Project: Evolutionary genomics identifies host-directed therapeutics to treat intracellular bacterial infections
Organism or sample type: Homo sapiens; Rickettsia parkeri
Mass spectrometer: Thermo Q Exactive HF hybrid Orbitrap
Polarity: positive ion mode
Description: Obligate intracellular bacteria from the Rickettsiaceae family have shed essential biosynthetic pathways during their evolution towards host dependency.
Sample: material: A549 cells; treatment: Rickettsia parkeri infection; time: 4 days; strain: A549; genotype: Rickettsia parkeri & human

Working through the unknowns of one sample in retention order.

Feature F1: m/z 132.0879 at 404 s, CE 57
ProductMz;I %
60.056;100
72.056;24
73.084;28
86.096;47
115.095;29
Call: Tentative composition C3H10N5O+. Confidence 0.55. The spectrum may be mixed.

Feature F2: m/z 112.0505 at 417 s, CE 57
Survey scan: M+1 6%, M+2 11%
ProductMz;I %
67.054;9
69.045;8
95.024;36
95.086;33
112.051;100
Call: Tentatively Cytosine, N=c1ccnc(O)[nH]1 or a related isomer (C4H5N3O, [M+H]+). Confidence 0.53.
Peaks:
69.045 C3H5N2+ (loss of HNCO)
95.024 C4H3N2O+ (loss of NH3)
112.051 C4H6N3O+ (precursor)
Chance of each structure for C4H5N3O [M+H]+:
Cytosine, N=c1ccnc(O)[nH]1 0.35
4-methanimidoyl-1,3-dihydroimidazol-2-one, N=Cc1c[nH]c(=O)[nH]1 0.04
Isocytosine, Nc1nc(=O)cc[nH]1 0.04
something else 0.57

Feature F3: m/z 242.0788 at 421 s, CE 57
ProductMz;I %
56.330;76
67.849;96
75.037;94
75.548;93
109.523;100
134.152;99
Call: Ion formula C9H17KNO4+; adduct and structure open. This ion alone may not settle the call. Some main peaks are unassigned, so the spectrum may be mixed.

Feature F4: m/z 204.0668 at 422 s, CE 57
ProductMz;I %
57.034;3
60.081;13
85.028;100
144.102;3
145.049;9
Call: Fragments with one fitting formula: 85.028 C4H5O2+. No formula scored well. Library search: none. The spectrum may be mixed.

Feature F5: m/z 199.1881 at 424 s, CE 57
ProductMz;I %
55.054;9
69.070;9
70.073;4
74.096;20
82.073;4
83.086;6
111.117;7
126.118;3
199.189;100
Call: Fragments with one fitting formula: 74.096 C4H12N+. No formula scored well. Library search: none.

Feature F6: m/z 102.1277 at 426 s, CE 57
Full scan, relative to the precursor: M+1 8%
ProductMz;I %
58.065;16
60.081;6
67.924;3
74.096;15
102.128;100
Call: Likely formula C6H15N ([M+H]+, ion C6H16N+). Likely class: Organonitrogen compounds. Confidence 0.82.
Peaks:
58.065 C3H8N+ (loss of C3H8)
60.081 C3H10N+ (loss of C3H6)
74.096 C4H12N+ (loss of C2H4)
102.128 C6H16N+ (precursor)
Chance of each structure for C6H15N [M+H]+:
Triethylamine, CCN(CC)CC 0.35
hexylamine, CCCCCCN 0.20
1,3-Dimethylbutylamine, CC(C)CC(C)N 0.06
4-methylpentan-1-amine, CC(C)CCCN 0.03
something else 0.36

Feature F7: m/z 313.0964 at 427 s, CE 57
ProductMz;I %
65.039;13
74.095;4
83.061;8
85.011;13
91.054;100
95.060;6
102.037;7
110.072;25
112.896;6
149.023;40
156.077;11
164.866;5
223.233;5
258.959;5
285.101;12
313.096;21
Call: Formula candidates: C12H17N4O4S+, score 0.87. The first would be C12H16N4O4S as [M+H]+. Assuming C12H17N4O4S+: assigned ions: 285.101 C11H17N4O3S+, 156.077 C6H10N3O2+, 149.023 C8H5O3+, 110.072 C5H8N3+, 102.037 C4H8NS+, 95.060 C5H7N2+, 91.054 C7H7+, 85.011 C4H5S+, 83.061 C4H7N2+, 65.039 C5H5+. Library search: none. The spectrum may be mixed.

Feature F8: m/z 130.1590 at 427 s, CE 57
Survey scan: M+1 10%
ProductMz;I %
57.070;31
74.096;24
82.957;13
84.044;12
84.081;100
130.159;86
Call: Ion formula C8H20N+; adduct and structure open.

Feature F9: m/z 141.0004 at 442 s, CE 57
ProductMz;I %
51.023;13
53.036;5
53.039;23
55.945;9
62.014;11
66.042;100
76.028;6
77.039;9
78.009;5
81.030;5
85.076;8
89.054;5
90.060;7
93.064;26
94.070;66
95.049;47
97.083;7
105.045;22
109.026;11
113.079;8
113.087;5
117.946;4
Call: Ion formula C6H5O2S+; adduct and structure open. A better scan would help confirm this. Some main peaks are unassigned, so the spectrum may be mixed. The spectrum may be mixed.

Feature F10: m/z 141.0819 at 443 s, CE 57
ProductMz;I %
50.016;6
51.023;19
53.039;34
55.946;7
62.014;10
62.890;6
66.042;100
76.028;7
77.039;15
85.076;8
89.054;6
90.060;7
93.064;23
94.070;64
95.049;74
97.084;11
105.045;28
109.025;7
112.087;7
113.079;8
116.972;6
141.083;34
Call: No formula scored well. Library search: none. The spectrum may be mixed.

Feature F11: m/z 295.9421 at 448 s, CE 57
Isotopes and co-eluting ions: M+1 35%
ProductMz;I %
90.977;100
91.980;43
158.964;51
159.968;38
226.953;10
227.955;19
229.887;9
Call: Reads as inorganic or metal-containing ion. Confidence 0.80.

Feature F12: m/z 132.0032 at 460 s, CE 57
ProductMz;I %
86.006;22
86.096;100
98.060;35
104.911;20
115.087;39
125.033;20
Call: No formula scored well. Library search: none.

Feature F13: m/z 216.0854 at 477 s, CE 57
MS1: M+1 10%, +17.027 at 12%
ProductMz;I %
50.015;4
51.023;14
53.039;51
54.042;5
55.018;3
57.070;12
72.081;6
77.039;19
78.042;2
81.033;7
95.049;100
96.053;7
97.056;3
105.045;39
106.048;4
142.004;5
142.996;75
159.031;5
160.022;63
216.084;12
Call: Losses from the precursor: C4H8 to 160.022. Fragments with one fitting formula: 105.045 C6H5N2+, 95.049 C6H7O+, 81.033 C5H5O+, 77.039 C6H5+, 72.081 C4H10N+, 57.070 C4H9+, 53.039 C4H5+, 51.023 C4H3+. No formula scored well. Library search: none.

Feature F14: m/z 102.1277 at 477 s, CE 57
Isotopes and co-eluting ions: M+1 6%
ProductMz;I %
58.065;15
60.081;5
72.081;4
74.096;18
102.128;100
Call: [M+H]+ of C6H15N, probably Triethylamine, CCN(CC)CC. Likely class: Organonitrogen compounds. Confidence 0.76.
Peaks:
58.065 C3H8N+ (loss of C3H8)
60.081 C3H10N+ (loss of C3H6)
72.081 C4H10N+ (loss of C2H6)
74.096 C4H12N+ (loss of C2H4)
102.128 C6H16N+ (precursor)
Chance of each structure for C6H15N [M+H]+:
Triethylamine, CCN(CC)CC 0.76
something else 0.24

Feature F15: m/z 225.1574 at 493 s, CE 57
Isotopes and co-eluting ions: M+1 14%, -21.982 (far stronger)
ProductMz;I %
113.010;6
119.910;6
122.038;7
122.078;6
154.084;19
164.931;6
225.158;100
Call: Ion formula C10H22N2NaO2+; adduct and structure open. A better scan would help confirm this.
